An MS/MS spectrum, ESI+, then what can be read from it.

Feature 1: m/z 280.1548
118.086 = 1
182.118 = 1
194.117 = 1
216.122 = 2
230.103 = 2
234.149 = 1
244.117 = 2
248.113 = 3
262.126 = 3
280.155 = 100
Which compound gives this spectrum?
Tentative composition C15H22NO4+. tR 0.7 min.
Peak formulas, by exact mass: 118.086 C5H12NO2+; 182.118 C10H16NO2+ (C5H6O2 lost); 194.117 C11H16NO2+ (C4H6O2 lost); 216.122 C10H18NO4+ (C5H4 lost); 234.149 C14H20NO2+ (CH2O2 lost); 280.155 precursor

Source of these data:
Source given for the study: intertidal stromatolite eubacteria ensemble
Acquired on: Q Exactive
Preparation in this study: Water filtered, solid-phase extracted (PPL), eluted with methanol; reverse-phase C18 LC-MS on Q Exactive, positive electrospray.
Setting: marine water
Method: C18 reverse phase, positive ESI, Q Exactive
Material: pool water (dissolved organic matter)
Site: S9
Project: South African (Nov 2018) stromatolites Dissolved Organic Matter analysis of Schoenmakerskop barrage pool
